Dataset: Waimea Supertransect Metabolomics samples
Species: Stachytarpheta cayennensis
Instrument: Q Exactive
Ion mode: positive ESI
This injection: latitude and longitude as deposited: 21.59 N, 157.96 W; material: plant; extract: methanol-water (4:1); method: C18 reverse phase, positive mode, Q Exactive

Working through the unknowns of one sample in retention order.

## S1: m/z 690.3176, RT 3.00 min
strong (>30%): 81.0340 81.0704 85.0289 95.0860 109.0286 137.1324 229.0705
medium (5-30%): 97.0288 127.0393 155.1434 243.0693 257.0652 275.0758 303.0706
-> C28H52NO18+; most likely C28H48O18 as [M+NH4]+. No structure assigned. (p = 0.77).
Fragment ions: 303.0706: C12H15O9+ | 275.0758: C11H15O8+ | 257.0652: C11H13O7+ | 229.0705: C10H13O6+ | 155.1434: C10H19O+ | 137.1324: C10H17+ | 127.0393: C6H7O3+ | 109.0286: C6H5O2+ | 97.0288: C5H5O2+ | 95.0860: C7H11+ | 85.0289: C4H5O2+ | 81.0704: C6H9+ | 81.0340: C5H5O+

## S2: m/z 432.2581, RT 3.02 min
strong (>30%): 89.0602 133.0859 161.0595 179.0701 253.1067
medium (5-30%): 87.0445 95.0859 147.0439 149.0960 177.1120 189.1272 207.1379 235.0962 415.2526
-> C21H38NO8+; most likely C21H34O8 as [M+NH4]+. No structure assigned. (p = 0.72).
Fragment ions: 235.0962: C13H15O4+ | 207.1379: C13H19O2+ | 189.1272: C13H17O+ | 179.0701: C10H11O3+ | 177.1120: C8H17O4+ | 161.0595: C10H9O2+ | 149.0960: C10H13O+ | 147.0439: C9H7O2+ | 133.0859: C6H13O3+ | 95.0859: C7H11+ | 89.0602: C4H9O2+ | 87.0445: C4H7O2+

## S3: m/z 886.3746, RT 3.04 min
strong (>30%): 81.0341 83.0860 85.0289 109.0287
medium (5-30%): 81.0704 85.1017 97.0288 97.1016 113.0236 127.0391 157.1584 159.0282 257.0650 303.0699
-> Fragments with one fitting formula: 157.1584 C10H21O+, 127.0391 C6H7O3+, 113.0236 C5H5O3+, 109.0287 C6H5O2+, 97.1016 C7H13+, 97.0288 C5H5O2+, 85.1017 C6H13+, 85.0289 C4H5O2+, 83.0860 C6H11+, 81.0704 C6H9+, 81.0341 C5H5O+.

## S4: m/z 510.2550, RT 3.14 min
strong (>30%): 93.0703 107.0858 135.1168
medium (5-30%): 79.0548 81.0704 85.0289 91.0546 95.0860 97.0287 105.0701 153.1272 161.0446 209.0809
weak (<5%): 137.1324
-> Best ion formula, uncertain: C22H40NO12+. This ion alone may not settle the call. (p = 0.86).
Fragment ions: 209.0809: C11H13O4+ | 161.0446: C6H9O5+ | 153.1272: C10H17O+ | 135.1168: C10H15+ | 107.0858: C8H11+ | 105.0701: C8H9+ | 97.0287: C5H5O2+ | 95.0860: C7H11+ | 93.0703: C7H9+ | 91.0546: C7H7+ | 85.0289: C4H5O2+ | 81.0704: C6H9+ | 79.0548: C6H7+

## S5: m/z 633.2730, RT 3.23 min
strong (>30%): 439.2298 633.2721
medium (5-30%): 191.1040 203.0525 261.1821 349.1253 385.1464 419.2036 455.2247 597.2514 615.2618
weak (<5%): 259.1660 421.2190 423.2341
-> C27H46NaO15+; most likely C27H46O15 as [M+Na]+. No structure assigned. A better scan would help confirm this. (p = 0.83).
Fragment ions: 633.2721: precursor | 615.2618: C27H44NaO14+ (H2O lost) | 455.2247: C21H36NaO9+ | 439.2298: C21H36NaO8+ | 421.2190: C21H34NaO7+ | 419.2036: C21H32NaO7+ | 385.1464: C16H26NaO9+ | 349.1253: C16H22NaO7+ | 261.1821: C15H26NaO2+ | 203.0525: C6H12NaO6+ | 191.1040: C10H16NaO2+

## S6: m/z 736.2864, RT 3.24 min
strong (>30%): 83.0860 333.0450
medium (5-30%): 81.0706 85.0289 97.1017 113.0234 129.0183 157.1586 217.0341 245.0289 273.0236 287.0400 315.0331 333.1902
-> Fragments with one fitting formula: 157.1586 C10H21O+, 129.0183 C5H5O4+, 113.0234 C5H5O3+, 97.1017 C7H13+, 85.0289 C4H5O2+, 83.0860 C6H11+.

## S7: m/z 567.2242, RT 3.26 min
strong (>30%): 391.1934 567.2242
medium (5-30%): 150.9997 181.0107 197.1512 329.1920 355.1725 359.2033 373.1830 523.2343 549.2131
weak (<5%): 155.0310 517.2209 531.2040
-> Best ion formula, uncertain: C22H40NaO15+. (p = 0.82).
Fragment ions: 567.2242: precursor | 391.1934: C16H32NaO9+ | 373.1830: C16H30NaO8+ | 355.1725: C16H28NaO7+ | 197.1512: C10H22NaO2+ | 181.0107: C6H6NaO5+ | 155.0310: C5H8NaO4+ | 150.9997: C5H4NaO4+

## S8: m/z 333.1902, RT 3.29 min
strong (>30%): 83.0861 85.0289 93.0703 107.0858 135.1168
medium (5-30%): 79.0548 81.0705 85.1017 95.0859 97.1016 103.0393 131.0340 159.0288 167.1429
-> C16H29O7+; most likely C16H28O7 as [M+H]+. No structure assigned. (p = 0.75).
Fragment ions: 167.1429: C11H19O+ | 159.0288: C6H7O5+ | 135.1168: C10H15+ | 131.0340: C5H7O4+ | 107.0858: C8H11+ | 103.0393: C4H7O3+ | 97.1016: C7H13+ | 95.0859: C7H11+ | 93.0703: C7H9+ | 85.1017: C6H13+ | 85.0289: C4H5O2+ | 83.0861: C6H11+ | 81.0705: C6H9+ | 79.0548: C6H7+

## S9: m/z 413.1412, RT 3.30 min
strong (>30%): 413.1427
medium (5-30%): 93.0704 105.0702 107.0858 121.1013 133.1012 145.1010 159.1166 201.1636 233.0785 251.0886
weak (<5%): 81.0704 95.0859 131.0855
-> C17H26NaO10+; most likely C17H26O10 as [M+Na]+. No structure assigned. This ion alone may not settle the call. (p = 0.85).
Fragment ions: 413.1427: precursor | 251.0886: C11H16NaO5+ | 233.0785: C11H14NaO4+ | 159.1166: C12H15+ | 145.1010: C11H13+ | 133.1012: C10H13+ | 131.0855: C10H11+ | 121.1013: C9H13+ | 107.0858: C8H11+ | 105.0702: C8H9+ | 95.0859: C7H11+ | 93.0704: C7H9+ | 81.0704: C6H9+

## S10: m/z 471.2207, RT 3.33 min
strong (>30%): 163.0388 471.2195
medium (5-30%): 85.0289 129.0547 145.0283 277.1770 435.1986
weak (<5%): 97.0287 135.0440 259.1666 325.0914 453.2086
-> C21H36NaO10+; most likely C21H36O10 as [M+Na]+. No structure assigned. A better scan would help confirm this. (p = 0.73).
Fragment ions: 471.2195: precursor | 453.2086: C21H34NaO9+ (H2O lost) | 277.1770: C15H26NaO3+ | 163.0388: C9H7O3+ | 145.0283: C9H5O2+ | 129.0547: C6H9O3+ | 85.0289: C4H5O2+

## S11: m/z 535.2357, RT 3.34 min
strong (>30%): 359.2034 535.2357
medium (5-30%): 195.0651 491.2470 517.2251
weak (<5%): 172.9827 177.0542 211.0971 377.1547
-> C22H40NaO13+; most likely C22H40O13 as [M+Na]+. No structure assigned. This ion alone may not settle the call. (p = 0.87).
Fragment ions: 535.2357: precursor | 517.2251: C22H38NaO12+ (H2O lost) | 491.2470: C21H40NaO11+ (CO2 lost) | 359.2034: C16H32NaO7+ | 195.0651: C10H11O4+

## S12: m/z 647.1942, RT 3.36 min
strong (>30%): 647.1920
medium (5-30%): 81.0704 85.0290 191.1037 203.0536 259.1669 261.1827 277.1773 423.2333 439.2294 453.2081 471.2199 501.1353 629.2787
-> Best ion formula, uncertain: C29H36NaO15+. A better scan would help confirm this. (p = 0.75).
Fragment ions: 647.1920: precursor | 277.1773: C15H26NaO3+ | 261.1827: C15H26NaO2+ | 259.1669: C15H24NaO2+ | 203.0536: C6H12NaO6+ | 191.1037: C10H16NaO2+ | 85.0290: C4H5O2+ | 81.0704: C6H9+

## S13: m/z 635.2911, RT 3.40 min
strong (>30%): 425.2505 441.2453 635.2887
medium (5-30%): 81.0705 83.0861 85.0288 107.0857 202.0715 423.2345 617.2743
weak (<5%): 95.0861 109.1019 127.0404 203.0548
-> Fragments with one fitting formula: 107.0857 C8H11+, 95.0861 C7H11+, 85.0288 C4H5O2+, 83.0861 C6H11+.

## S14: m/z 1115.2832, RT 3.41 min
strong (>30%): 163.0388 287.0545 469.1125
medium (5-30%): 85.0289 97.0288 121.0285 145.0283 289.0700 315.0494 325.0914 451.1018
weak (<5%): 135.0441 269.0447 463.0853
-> Fragments with one fitting formula: 97.0288 C5H5O2+, 85.0289 C4H5O2+.

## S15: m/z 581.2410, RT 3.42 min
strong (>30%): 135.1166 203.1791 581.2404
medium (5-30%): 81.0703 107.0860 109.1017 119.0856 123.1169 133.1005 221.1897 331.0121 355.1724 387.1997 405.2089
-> C23H42NaO15+; most likely C23H42O15 as [M+Na]+. No structure assigned. This ion alone may not settle the call. (p = 0.71).
Fragment ions: 581.2404: precursor | 405.2089: C17H34NaO9+ | 387.1997: C17H32NaO8+ | 355.1724: C16H28NaO7+ | 331.0121: C6H12NaO14+ | 221.1897: C15H25O+ | 203.1791: C15H23+ | 135.1166: C10H15+ | 133.1005: C10H13+ | 123.1169: C9H15+ | 119.0856: C9H11+ | 109.1017: C8H13+ | 107.0860: C8H11+ | 81.0703: C6H9+
